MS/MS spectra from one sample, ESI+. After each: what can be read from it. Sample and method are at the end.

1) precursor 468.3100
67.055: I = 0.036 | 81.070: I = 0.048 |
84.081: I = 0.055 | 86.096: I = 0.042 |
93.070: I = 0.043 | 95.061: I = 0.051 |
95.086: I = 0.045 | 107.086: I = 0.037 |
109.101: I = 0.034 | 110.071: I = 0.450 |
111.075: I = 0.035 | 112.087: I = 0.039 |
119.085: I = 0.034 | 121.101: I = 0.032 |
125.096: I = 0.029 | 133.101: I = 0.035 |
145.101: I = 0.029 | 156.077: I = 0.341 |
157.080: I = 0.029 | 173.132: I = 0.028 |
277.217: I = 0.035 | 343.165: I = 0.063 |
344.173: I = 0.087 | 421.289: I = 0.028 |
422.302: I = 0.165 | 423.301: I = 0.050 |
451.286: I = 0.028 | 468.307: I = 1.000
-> Best ion formula, uncertain: C24H42N3O6+. This ion alone may not settle the call. (p = 0.52). It comes off at 199 s.
Assigned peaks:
- 67.055 = C5H7+
- 81.070 = C6H9+
- 84.081 = C5H10N+
- 86.096 = C5H12N+
- 93.070 = C7H9+
- 95.061 = C5H7N2+
- 95.086 = C7H11+
- 107.086 = C8H11+
- 109.101 = C8H13+
- 110.071 = C5H8N3+
- 112.087 = C5H10N3+
- 119.085 = C9H11+
- 125.096 = C8H13O+
- 133.101 = C10H13+
- 145.101 = C11H13+
- 156.077 = C6H10N3O2+
- 173.132 = C13H17+
- 277.217 = C18H29O2+
- 422.302 = C23H40N3O4+
- 468.307 = C24H42N3O6+ precursor

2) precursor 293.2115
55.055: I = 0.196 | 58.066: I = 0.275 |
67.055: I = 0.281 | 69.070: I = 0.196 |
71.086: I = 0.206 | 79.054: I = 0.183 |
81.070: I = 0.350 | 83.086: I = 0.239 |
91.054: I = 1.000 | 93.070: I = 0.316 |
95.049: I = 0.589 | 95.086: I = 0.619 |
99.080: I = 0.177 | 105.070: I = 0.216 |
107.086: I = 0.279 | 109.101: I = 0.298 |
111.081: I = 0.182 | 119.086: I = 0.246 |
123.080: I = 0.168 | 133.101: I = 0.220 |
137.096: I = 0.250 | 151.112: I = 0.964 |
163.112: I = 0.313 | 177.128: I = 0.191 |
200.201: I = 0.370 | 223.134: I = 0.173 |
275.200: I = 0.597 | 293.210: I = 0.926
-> Ion formula C18H29O3+; adduct and structure open. Likely class: Fatty Acyls. This scan alone may not settle the call. (p = 0.97). It comes off at 200 s.
Assigned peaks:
- 55.055 = C4H7+
- 67.055 = C5H7+
- 69.070 = C5H9+
- 71.086 = C5H11+
- 79.054 = C6H7+
- 81.070 = C6H9+
- 83.086 = C6H11+
- 91.054 = C7H7+
- 93.070 = C7H9+
- 95.049 = C6H7O+
- 95.086 = C7H11+
- 99.080 = C6H11O+
- 105.070 = C8H9+
- 107.086 = C8H11+
- 109.101 = C8H13+
- 111.081 = C7H11O+
- 119.086 = C9H11+
- 123.080 = C8H11O+
- 133.101 = C10H13+
- 137.096 = C9H13O+
- 151.112 = C10H15O+
- 163.112 = C11H15O+
- 177.128 = C12H17O+
- 223.134 = C13H19O3+
- 275.200 = C18H27O2+
- 293.210 = C18H29O3+ precursor

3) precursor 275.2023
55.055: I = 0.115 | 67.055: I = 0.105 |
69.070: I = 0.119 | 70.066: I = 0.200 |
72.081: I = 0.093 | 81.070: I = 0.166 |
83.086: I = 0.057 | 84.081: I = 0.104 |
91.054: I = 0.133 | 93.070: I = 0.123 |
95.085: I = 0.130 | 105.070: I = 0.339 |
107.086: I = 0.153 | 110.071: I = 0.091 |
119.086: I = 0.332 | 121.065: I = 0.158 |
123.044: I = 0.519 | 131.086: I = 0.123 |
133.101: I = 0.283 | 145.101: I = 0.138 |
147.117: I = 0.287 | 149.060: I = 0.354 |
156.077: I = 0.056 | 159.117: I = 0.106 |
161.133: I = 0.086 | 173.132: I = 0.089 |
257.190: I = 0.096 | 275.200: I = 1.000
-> Low-mass fragments fit 173.132 C13H17+, 161.133 C12H17+, 159.117 C12H15+, 147.117 C11H15+, 145.101 C11H13+, 133.101 C10H13+, 131.086 C10H11+, 119.086 C9H11+, 107.086 C8H11+, 105.070 C8H9+, 95.085 C7H11+, 93.070 C7H9+, 91.054 C7H7+, 83.086 C6H11+, 81.070 C6H9+, 72.081 C4H10N+, 70.066 C4H8N+, 69.070 C5H9+, 67.055 C5H7+, 55.055 C4H7+. It comes off at 204 s.

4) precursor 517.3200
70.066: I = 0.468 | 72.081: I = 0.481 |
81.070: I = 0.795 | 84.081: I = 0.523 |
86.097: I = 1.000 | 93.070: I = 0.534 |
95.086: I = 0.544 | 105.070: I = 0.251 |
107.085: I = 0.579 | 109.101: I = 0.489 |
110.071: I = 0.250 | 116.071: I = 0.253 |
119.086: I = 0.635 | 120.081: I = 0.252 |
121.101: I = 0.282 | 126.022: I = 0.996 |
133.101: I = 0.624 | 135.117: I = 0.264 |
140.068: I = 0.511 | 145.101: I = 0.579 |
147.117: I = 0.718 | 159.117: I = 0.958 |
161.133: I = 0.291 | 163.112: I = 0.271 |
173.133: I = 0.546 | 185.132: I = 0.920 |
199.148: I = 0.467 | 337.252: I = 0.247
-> Low-mass fragments fit 173.133 C13H17+, 161.133 C12H17+, 159.117 C12H15+, 147.117 C11H15+, 145.101 C11H13+, 135.117 C10H15+, 133.101 C10H13+, 120.081 C8H10N+, 119.086 C9H11+, 116.071 C5H10NO2+, 109.101 C8H13+, 107.085 C8H11+, 105.070 C8H9+, 95.086 C7H11+, 93.070 C7H9+, 86.097 C5H12N+, 84.081 C5H10N+, 81.070 C6H9+, 72.081 C4H10N+, 70.066 C4H8N+. It comes off at 209 s.

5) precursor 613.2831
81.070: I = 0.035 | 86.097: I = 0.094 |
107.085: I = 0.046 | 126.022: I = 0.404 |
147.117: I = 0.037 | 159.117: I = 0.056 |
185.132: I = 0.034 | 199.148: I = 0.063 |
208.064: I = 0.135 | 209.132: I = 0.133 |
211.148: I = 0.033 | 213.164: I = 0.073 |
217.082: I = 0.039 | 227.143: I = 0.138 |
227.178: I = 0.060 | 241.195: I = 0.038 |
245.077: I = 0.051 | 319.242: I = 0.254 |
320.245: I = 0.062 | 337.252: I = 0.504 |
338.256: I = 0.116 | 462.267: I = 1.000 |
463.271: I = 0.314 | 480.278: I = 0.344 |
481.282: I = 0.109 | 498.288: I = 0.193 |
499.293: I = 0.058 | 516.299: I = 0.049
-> Tentatively 3-Sulfocholyltaurine, CC(CCC(=O)NCCS(=O)(=O)O)C1CCC2C3C(O)CC4CC(OS(=O)(=O)O)CCC4(C)C3CC(O)C12C or a related isomer (C26H45NO10S2, [M+NH4]+). (p = 0.52). It comes off at 209 s.
Assigned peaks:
- 86.097 = C5H12N+
- 107.085 = C8H11+
- 126.022 = C2H8NO3S+
- 159.117 = C12H15+
- 199.148 = C15H19+
- 208.064 = C7H14NO4S+
- 213.164 = C16H21+
- 227.143 = C16H19O+
- 227.178 = C17H23+
- 498.288 = C23H48NO6S2+
- 516.299 = C26H46NO7S+
Ranked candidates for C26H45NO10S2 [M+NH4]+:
- 3-Sulfocholyltaurine, CC(CCC(=O)NCCS(=O)(=O)O)C1CCC2C3C(O)CC4CC(OS(=O)(=O)O)CCC4(C)C3CC(O)C12C, p=0.28
- CC(CCC(=O)NCCS(=O)(=O)O)C1CCC2C3C(OS(=O)(=O)O)CC4CC(O)CCC4(C)C3CC(O)C12C, p=0.14
- CC(CCC(=O)NCCS(=O)(=O)O)C1CCC2C3C(O)CC4CC(O)CCC4(C)C3CC(OS(=O)(=O)O)C12C (in silico), p=0.03
- not listed, p=0.55

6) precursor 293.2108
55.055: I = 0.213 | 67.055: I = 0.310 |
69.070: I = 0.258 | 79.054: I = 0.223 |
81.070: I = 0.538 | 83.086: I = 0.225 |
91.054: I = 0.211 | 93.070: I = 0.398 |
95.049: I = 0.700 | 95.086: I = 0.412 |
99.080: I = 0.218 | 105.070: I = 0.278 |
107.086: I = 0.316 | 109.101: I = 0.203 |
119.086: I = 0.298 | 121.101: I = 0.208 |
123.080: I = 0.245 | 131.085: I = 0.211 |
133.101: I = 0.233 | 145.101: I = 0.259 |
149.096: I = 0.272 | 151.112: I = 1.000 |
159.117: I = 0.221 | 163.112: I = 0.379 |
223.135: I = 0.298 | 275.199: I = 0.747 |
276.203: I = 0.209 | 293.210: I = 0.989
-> Ion formula C18H29O3+; adduct and structure open. Likely class: Fatty Acyls. This scan alone may not settle the call. (p = 0.98). It comes off at 211 s.
Assigned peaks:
- 55.055 = C4H7+
- 67.055 = C5H7+
- 69.070 = C5H9+
- 79.054 = C6H7+
- 81.070 = C6H9+
- 83.086 = C6H11+
- 91.054 = C7H7+
- 93.070 = C7H9+
- 95.049 = C6H7O+
- 95.086 = C7H11+
- 99.080 = C6H11O+
- 105.070 = C8H9+
- 107.086 = C8H11+
- 109.101 = C8H13+
- 119.086 = C9H11+
- 123.080 = C8H11O+
- 131.085 = C10H11+
- 133.101 = C10H13+
- 145.101 = C11H13+
- 149.096 = C10H13O+
- 151.112 = C10H15O+
- 159.117 = C12H15+
- 163.112 = C11H15O+
- 223.135 = C13H19O3+
- 275.199 = C18H27O2+
- 293.210 = C18H29O3+ precursor

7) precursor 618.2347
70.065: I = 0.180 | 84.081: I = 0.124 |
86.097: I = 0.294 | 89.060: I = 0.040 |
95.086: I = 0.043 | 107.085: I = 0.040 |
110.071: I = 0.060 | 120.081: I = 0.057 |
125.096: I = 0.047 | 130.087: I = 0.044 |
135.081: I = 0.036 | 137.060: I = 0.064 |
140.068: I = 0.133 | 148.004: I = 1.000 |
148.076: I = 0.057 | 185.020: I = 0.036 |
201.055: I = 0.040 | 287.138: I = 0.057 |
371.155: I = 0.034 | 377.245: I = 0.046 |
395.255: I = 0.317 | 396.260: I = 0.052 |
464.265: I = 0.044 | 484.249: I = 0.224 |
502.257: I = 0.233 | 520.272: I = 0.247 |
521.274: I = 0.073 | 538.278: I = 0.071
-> Tentatively 3-Sulfocholyltaurine, CC(CCC(=O)NCCS(=O)(=O)O)C1CCC2C3C(O)CC4CC(OS(=O)(=O)O)CCC4(C)C3CC(O)C12C or a related isomer (C26H45NO10S2, [M+Na]+). Likely class: Steroids and steroid derivatives. (p = 0.51). It comes off at 211 s.
Assigned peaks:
- 70.065 = C4H8N+
- 84.081 = C5H10N+
- 86.097 = C5H12N+
- 95.086 = C7H11+
- 120.081 = C8H10N+
- 125.096 = C8H13O+
- 130.087 = C6H12NO2+
- 137.060 = C8H9O2+
- 140.068 = C5H11NNaO2+
- 148.076 = C9H10NO+
- 520.272 = C26H43NNaO6S+
- 538.278 = C26H45NNaO7S+
Ranked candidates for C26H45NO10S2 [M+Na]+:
- 3-Sulfocholyltaurine, CC(CCC(=O)NCCS(=O)(=O)O)C1CCC2C3C(O)CC4CC(OS(=O)(=O)O)CCC4(C)C3CC(O)C12C, p=0.13
- CC(CCC(=O)NCCS(=O)(=O)O)C1CCC2C3C(OS(=O)(=O)O)CC4CC(O)CCC4(C)C3CC(O)C12C, p=0.09
- CC(CCC(=O)NCCS(=O)(=O)O)C1CCC2C3C(OS(=O)(=O)O)C(O)C4CC(O)CCC4(C)C3CCC12C, p=0.07
- not listed, p=0.71

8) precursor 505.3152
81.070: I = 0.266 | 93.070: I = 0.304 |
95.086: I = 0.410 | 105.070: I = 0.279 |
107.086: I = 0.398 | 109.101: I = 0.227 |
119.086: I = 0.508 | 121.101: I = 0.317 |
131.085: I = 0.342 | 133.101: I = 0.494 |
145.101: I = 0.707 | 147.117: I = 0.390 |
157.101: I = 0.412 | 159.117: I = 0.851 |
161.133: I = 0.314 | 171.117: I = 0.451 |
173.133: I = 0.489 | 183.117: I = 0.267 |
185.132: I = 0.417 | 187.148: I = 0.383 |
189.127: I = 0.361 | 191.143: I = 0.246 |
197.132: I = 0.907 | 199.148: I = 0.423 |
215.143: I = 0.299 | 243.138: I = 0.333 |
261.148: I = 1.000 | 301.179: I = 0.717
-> Ion C29H45O7+, likely [M+H]+ of C29H44O7; structure open. (p = 0.71). It comes off at 212 s.
Assigned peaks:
- 81.070 = C6H9+
- 93.070 = C7H9+
- 95.086 = C7H11+
- 105.070 = C8H9+
- 107.086 = C8H11+
- 109.101 = C8H13+
- 119.086 = C9H11+
- 131.085 = C10H11+
- 133.101 = C10H13+
- 145.101 = C11H13+
- 147.117 = C11H15+
- 157.101 = C12H13+
- 159.117 = C12H15+
- 161.133 = C12H17+
- 171.117 = C13H15+
- 173.133 = C13H17+
- 183.117 = C14H15+
- 185.132 = C14H17+
- 187.148 = C14H19+
- 189.127 = C13H17O+
- 191.143 = C13H19O+
- 197.132 = C15H17+
- 199.148 = C15H19+
- 215.143 = C15H19O+
- 243.138 = C16H19O2+
- 261.148 = C16H21O3+
- 301.179 = C19H25O3+
Ranked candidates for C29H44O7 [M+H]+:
- COC(=O)CCC(C)C1CCC2C3C(OC(C)=O)CC4CC(OC(C)=O)CCC4(C)C3CC(=O)C12C, p=0.05
- COC(=O)CCC(C)C1CCC2C3C(OC(C)=O)CC4C(OC(C)=O)C(=O)CCC4(C)C3CCC12C, p=0.04
- COC(=O)CCC(C)C1CCC2C3CCC4CC(OC(C)=O)CCC4(C)C3C(=O)C(OC(C)=O)C12C, p=0.04
- not listed, p=0.87

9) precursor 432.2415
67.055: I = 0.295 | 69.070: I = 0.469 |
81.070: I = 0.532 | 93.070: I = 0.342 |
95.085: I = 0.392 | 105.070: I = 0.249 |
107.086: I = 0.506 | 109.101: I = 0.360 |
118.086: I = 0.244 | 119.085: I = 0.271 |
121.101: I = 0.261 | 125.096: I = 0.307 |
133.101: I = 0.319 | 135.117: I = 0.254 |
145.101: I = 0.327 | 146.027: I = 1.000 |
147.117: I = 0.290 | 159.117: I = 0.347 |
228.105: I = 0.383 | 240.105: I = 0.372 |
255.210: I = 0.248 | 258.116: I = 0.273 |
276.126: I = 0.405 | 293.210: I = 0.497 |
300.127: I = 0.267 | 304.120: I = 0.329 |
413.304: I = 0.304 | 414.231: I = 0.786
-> Mass differences fit H2O to 414.231. Candidate ion formulas, none certain: C21H38NO6S+ 0.79. Top candidate: [M+H]+ of C21H37NO6S. Under C21H38NO6S+: main product ions: 414.231 C21H36NO5S+, 304.120 C13H22NO5S+, 300.127 C14H22NO4S+, 293.210 C18H29O3+, 276.126 C12H22NO4S+, 258.116 C12H20NO3S+, 255.210 C19H27+, 240.105 C12H18NO2S+, 228.105 C11H18NO2S+, 159.117 C12H15+, 147.117 C11H15+, 146.027 C5H8NO2S+, 145.101 C11H13+, 135.117 C10H15+, 133.101 C10H13+, 125.096 C8H13O+, 119.085 C9H11+, 118.086 C5H12NO2+, 109.101 C8H13+, 107.086 C8H11+, 105.070 C8H9+, 95.085 C7H11+, 93.070 C7H9+, 81.070 C6H9+, 69.070 C5H9+, 67.055 C5H7+. It comes off at 215 s.

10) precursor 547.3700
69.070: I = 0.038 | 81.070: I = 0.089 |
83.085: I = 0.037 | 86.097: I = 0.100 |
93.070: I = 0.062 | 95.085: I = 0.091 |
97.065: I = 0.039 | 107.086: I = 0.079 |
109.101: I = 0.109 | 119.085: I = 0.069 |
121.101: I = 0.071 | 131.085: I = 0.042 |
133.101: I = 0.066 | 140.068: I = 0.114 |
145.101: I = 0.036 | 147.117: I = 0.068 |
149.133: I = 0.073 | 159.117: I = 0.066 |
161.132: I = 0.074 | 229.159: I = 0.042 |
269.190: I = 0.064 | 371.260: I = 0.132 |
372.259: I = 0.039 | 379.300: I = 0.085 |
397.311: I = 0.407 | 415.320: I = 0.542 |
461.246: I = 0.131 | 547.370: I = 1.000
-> Low-mass fragments fit 161.132 C12H17+, 159.117 C12H15+, 149.133 C11H17+, 147.117 C11H15+, 145.101 C11H13+, 133.101 C10H13+, 109.101 C8H13+, 107.086 C8H11+, 95.085 C7H11+, 93.070 C7H9+, 86.097 C5H12N+, 83.085 C6H11+, 81.070 C6H9+, 69.070 C5H9+. It comes off at 221 s.

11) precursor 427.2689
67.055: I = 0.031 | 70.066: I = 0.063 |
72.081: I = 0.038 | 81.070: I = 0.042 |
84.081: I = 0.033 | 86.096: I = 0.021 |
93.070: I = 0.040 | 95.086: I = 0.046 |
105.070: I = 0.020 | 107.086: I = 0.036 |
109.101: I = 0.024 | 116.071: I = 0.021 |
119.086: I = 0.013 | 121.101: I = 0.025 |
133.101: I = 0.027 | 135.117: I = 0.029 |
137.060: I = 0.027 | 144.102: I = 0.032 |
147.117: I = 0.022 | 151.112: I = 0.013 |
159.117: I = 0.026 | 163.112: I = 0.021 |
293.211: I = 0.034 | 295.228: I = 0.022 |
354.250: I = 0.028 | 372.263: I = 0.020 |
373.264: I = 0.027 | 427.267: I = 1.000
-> Mass differences fit C5H8O4 to 295.228. Low-mass fragments fit 159.117 C12H15+, 147.117 C11H15+, 135.117 C10H15+, 133.101 C10H13+, 119.086 C9H11+, 116.071 C5H10NO2+, 109.101 C8H13+, 107.086 C8H11+, 105.070 C8H9+, 95.086 C7H11+, 93.070 C7H9+, 86.096 C5H12N+, 84.081 C5H10N+, 81.070 C6H9+, 72.081 C4H10N+, 70.066 C4H8N+, 67.055 C5H7+. It comes off at 221 s.

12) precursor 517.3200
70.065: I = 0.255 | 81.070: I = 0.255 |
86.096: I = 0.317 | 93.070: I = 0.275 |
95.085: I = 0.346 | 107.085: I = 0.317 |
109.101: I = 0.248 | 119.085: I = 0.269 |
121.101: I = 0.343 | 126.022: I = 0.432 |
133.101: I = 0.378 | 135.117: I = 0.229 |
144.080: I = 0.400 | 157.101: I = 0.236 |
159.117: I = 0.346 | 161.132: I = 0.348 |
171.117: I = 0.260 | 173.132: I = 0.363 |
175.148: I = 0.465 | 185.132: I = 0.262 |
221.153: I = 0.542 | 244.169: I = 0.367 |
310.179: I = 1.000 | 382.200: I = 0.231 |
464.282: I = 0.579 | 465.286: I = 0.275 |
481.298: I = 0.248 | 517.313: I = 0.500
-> Mass differences fit 2 H2O to 481.298. Low-mass fragments fit 171.117 C13H15+, 159.117 C12H15+, 157.101 C12H13+, 135.117 C10H15+, 133.101 C10H13+, 119.085 C9H11+, 109.101 C8H13+, 107.085 C8H11+, 95.085 C7H11+, 93.070 C7H9+, 86.096 C5H12N+, 81.070 C6H9+, 70.065 C4H8N+. It comes off at 223 s.

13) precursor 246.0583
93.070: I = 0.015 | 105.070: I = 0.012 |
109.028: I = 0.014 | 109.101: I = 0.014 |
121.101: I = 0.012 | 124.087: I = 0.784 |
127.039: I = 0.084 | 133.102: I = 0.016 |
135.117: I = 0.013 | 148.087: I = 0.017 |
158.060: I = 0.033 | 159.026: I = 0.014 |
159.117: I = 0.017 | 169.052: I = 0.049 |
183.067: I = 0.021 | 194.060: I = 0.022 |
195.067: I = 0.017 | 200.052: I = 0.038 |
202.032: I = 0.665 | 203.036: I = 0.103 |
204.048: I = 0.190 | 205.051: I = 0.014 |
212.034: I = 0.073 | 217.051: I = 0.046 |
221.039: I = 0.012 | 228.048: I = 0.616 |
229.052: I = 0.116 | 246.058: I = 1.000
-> Best ion formula, uncertain: C13H12NO2S+. (p = 0.70). It comes off at 223 s.
Assigned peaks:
- 158.060 = C10H8NO+
- 200.052 = C12H10NS+
- 202.032 = C11H8NOS+
- 204.048 = C11H10NOS+
- 228.048 = C13H10NOS+
- 246.058 = C13H12NO2S+ precursor

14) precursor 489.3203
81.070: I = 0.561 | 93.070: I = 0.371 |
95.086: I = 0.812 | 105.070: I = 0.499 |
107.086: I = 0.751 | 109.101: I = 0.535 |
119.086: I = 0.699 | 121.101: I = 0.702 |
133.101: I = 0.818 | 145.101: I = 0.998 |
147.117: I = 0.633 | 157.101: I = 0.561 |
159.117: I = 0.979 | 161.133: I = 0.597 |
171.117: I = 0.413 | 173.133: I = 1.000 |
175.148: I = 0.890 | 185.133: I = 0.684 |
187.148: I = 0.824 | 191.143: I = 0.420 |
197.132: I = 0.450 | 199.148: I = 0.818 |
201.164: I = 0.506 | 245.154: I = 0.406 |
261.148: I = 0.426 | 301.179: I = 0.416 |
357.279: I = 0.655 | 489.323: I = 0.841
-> Mass differences fit C5H8O4 to 357.279. Low-mass fragments fit 173.133 C13H17+, 161.133 C12H17+, 159.117 C12H15+, 157.101 C12H13+, 147.117 C11H15+, 145.101 C11H13+, 133.101 C10H13+, 119.086 C9H11+, 109.101 C8H13+, 107.086 C8H11+, 105.070 C8H9+, 95.086 C7H11+, 93.070 C7H9+, 81.070 C6H9+. It comes off at 225 s.

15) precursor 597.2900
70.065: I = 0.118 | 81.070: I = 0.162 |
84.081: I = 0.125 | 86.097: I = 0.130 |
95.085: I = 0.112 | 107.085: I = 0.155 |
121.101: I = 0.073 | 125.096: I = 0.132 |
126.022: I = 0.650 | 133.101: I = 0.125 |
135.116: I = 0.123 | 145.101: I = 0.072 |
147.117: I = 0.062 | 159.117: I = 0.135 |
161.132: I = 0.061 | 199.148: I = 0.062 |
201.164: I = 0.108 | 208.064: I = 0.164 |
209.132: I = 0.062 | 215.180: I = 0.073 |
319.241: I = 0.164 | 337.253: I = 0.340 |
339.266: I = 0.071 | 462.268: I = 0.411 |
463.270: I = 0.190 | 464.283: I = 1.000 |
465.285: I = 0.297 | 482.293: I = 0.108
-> Tentatively Taurochenodeoxycholic acid 3-sulfate, CC(CCC(=O)NCCS(=O)(=O)O)C1CCC2C3C(O)CC4CC(OS(=O)(=O)O)CCC4(C)C3CCC12C or a related isomer (C26H45NO9S2, [M+NH4]+). (p = 0.57). It comes off at 226 s.
Assigned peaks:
- 70.065 = C4H8N+
- 81.070 = C6H9+
- 84.081 = C5H10N+
- 86.097 = C5H12N+
- 95.085 = C7H11+
- 107.085 = C8H11+
- 125.096 = C8H13O+
- 126.022 = C2H8NO3S+
- 133.101 = C10H13+
- 135.116 = C10H15+
- 145.101 = C11H13+
- 147.117 = C11H15+
- 159.117 = C12H15+
- 161.132 = C12H17+
- 199.148 = C15H19+
- 201.164 = C15H21+
- 208.064 = C7H14NO4S+
- 215.180 = C16H23+
- 464.283 = C22H42NO9+
- 482.293 = C23H48NO5S2+
Ranked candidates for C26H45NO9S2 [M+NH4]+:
- Taurochenodeoxycholic acid 3-sulfate, CC(CCC(=O)NCCS(=O)(=O)O)C1CCC2C3C(O)CC4CC(OS(=O)(=O)O)CCC4(C)C3CCC12C, p=0.17
- Taurochenodeoxycholic acid 7-sulfate, CC(CCC(=O)NCCS(=O)(=O)O)C1CCC2C3C(OS(=O)(=O)O)CC4CC(O)CCC4(C)C3CCC12C, p=0.04
- not listed, p=0.79

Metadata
Sample origin: Mus musculus
Acquired on: Q Exactive
Preparation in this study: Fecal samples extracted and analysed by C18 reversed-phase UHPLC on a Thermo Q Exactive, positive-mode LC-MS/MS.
Latitude and longitude as deposited: 42.06 N, 87.67 W
Medium: regular chow diet
Method: C18 RP UHPLC, Q Exactive, positive mode
Strain: C57BL/6N
Time: day 2 of sleep disruption
Treatment: control (no sleep disruption)
Material: feces
Dataset: ONR MouseStudy
